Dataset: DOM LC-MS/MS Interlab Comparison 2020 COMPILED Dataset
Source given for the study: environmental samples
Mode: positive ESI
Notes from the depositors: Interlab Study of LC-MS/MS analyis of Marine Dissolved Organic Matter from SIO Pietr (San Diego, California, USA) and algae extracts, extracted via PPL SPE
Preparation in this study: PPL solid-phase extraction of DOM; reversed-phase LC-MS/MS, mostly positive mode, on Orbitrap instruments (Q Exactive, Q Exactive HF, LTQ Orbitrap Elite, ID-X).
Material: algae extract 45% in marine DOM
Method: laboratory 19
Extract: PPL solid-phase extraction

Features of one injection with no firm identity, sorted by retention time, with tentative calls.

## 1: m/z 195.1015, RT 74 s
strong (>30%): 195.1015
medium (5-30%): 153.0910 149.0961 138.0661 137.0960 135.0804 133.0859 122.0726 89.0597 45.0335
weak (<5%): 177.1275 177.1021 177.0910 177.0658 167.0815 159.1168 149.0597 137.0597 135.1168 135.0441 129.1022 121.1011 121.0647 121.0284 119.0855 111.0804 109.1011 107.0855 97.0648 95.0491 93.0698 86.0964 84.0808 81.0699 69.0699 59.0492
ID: Neutral losses: H2O to 177.0910, C2H2O to 153.0910, CH2O2 to 149.0961, C2H4O2 to 135.0804. Fragments with one fitting formula: 149.0961 C10H13O+, 138.0661 C6H8N3O+, 135.0804 C9H11O+, 89.0597 C4H9O2+, 45.0335 C2H5O+.

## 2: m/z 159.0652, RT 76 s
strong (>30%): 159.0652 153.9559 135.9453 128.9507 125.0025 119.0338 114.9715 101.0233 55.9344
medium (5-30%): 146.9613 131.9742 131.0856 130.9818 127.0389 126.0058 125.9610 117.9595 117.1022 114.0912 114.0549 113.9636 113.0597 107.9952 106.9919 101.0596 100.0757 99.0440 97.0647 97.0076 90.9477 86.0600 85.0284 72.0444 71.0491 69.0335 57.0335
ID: Neutral losses: CH2O2 to 113.0597, C2H4O2 to 99.0440. Fragment formulas: 119.0338 C4H7O4+, 101.0233 C4H5O3+, 85.0284 C4H5O2+. Best ion formula, uncertain: C7H11O4+. Some main peaks are unassigned, so the spectrum may be mixed.

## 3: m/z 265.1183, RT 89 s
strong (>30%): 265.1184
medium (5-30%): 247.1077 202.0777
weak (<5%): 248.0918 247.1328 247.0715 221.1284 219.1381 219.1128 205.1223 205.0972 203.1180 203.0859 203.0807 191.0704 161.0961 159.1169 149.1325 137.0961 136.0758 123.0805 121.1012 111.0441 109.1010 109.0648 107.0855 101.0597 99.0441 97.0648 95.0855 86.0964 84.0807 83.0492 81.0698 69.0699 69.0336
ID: Neutral losses: NH3 to 248.0918, H2O to 247.1077, CO2 to 221.1284. Assigned ions: 247.1077 C13H15N2O3+, 221.1284 C12H17N2O2+, 111.0441 C6H7O2+, 86.0964 C5H12N+. Likely formula C13H16N2O4 ([M+H]+, ion C13H17N2O4+).

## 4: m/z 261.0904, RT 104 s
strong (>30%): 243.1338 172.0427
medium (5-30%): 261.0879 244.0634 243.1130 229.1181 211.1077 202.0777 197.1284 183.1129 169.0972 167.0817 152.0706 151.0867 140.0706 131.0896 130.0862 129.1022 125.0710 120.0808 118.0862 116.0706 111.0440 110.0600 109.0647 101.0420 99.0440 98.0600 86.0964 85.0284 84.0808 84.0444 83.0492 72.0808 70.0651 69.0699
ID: Fragments: 211.1077 C10H15N2O3+, 197.1284 C10H17N2O2+, 172.0427 C7H10NO2S+, 169.0972 C8H13N2O2+, 98.0600 C5H8NO+, 86.0964 C5H12N+. Best ion formula, uncertain: C10H17N2O4S+.

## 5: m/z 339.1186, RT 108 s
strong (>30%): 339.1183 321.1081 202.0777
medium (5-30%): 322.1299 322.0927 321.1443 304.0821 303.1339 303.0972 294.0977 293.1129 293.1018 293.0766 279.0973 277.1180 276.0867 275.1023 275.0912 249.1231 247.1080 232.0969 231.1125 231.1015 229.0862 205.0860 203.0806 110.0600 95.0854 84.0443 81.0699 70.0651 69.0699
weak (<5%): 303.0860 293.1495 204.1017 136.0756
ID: Neutral losses: H2O to 321.1081, 2 H2O to 303.0972, CH2O2 to 293.1129, CH2O2 + H2O to 275.1023. Assigned ions: 321.1081 C15H17N2O6+, 303.0972 C15H15N2O5+, 293.1129 C14H17N2O5+, 275.1023 C14H15N2O4+. Likely formula C15H18N2O7 ([M+H]+, ion C15H19N2O7+).

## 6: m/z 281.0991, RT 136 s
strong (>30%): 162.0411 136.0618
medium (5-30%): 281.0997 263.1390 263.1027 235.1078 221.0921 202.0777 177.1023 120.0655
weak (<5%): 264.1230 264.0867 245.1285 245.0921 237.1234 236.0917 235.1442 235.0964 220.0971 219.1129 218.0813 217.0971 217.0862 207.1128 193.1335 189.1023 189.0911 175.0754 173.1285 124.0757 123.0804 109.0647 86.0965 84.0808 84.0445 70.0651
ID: Best ion formula, uncertain: C12H18NaO6+. This ion alone may not settle the call. Some main peaks are unassigned, so the spectrum may be mixed.

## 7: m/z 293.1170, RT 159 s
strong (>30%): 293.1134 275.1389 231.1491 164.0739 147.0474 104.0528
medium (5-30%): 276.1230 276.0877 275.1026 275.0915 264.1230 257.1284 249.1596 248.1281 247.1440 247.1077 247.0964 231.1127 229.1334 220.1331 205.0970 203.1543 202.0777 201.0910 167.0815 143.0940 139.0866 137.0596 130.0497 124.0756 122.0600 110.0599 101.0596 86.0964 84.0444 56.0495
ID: Likely calcium adduct ion: CaC13H21N2O3+.

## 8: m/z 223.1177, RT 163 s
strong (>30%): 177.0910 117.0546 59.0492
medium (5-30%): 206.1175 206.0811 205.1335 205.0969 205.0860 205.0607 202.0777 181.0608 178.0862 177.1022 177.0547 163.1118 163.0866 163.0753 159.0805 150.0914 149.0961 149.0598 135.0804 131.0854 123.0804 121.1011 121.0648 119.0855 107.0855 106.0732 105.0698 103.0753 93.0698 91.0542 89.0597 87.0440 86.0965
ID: Fragments with one fitting formula: 117.0546 C5H9O3+, 103.0753 C5H11O2+, 89.0597 C4H9O2+, 86.0965 C5H12N+, 59.0492 C3H7O+.

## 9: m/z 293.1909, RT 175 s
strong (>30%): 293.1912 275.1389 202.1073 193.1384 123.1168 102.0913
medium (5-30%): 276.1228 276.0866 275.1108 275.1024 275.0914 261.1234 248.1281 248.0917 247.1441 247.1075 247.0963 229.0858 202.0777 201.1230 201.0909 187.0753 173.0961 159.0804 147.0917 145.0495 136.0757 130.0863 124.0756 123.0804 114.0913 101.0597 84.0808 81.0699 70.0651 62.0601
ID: Fragments with one fitting formula: 102.0913 C5H12NO+, 84.0808 C5H10N+, 81.0699 C6H9+, 70.0651 C4H8N+, 62.0601 C2H8NO+.

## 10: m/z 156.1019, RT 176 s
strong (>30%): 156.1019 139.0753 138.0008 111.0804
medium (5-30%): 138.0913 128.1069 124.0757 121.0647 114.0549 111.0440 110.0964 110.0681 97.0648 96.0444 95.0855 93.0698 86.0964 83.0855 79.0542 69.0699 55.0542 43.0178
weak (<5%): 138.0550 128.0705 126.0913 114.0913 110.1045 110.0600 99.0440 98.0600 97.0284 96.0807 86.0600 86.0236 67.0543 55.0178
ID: Neutral losses: NH3 to 139.0753, H2O to 138.0913, CO to 128.1069, CH3NO to 111.0804. Fragments: 139.0753 C8H11O2+, 111.0804 C7H11O+, 97.0648 C6H9O+, 83.0855 C6H11+. The ion is C8H14NO2+.

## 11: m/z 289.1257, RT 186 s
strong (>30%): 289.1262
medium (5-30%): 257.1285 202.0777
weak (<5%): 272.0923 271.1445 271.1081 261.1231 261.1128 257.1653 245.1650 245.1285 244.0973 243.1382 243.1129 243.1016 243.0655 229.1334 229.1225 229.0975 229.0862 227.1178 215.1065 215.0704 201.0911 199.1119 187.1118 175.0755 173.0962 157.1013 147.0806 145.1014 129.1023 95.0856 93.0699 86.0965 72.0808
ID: Fragments with one fitting formula: 157.1013 C12H13+, 129.1023 C6H13N2O+, 93.0699 C7H9+, 86.0965 C5H12N+, 72.0808 C4H10N+.

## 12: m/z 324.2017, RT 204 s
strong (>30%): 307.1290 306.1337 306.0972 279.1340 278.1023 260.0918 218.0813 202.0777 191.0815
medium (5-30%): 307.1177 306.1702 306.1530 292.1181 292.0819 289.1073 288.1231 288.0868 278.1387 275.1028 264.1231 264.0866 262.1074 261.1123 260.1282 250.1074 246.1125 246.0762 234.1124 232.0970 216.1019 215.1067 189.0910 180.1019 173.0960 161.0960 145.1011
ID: Best ion formula, uncertain: C14H30NO7+. This ion alone may not settle the call.

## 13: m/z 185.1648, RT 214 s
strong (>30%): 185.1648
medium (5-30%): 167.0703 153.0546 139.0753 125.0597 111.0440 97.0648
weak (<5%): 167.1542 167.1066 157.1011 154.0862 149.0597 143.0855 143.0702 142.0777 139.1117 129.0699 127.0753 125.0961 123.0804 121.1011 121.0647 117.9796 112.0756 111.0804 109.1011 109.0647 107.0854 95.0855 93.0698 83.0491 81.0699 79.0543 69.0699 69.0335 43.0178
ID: Neutral losses: H2O to 167.1542. Best ion formula, uncertain: C10H21N2O+. This spectrum alone may not be enough to confirm it.

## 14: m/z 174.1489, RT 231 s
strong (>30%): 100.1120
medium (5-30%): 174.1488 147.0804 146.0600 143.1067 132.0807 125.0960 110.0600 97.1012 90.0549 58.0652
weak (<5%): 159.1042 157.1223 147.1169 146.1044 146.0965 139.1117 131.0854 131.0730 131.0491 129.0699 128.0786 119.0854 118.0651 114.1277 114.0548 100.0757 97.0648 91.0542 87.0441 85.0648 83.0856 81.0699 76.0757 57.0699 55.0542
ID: Neutral losses: CH5N to 143.1067. Peaks explained: 143.1067 C8H15O2+, 125.0960 C8H13O+, 100.1120 C6H14N+, 97.1012 C7H13+, 90.0549 C3H8NO2+, 58.0652 C3H8N+. Likely formula C9H19NO2 ([M+H]+, ion C9H20NO2+).

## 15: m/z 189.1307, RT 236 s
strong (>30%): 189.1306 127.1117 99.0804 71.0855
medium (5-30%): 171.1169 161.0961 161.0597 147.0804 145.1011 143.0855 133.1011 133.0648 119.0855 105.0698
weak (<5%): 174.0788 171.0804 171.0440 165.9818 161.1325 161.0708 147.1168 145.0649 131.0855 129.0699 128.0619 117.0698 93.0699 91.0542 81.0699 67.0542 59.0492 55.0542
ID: Best ion formula, uncertain: C10H21OS+. This spectrum alone may not be enough to confirm it.
Structure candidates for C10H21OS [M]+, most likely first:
CCCCCC(=O)CC[S+](C)C (in silico): 0.16
something else: 0.84

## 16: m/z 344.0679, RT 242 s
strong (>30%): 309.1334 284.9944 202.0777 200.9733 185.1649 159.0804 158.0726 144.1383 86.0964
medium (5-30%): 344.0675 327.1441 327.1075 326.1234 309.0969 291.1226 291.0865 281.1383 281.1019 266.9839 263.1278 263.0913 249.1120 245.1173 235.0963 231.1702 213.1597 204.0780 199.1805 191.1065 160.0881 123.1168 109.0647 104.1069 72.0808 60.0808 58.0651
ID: Likely metal adduct ion.
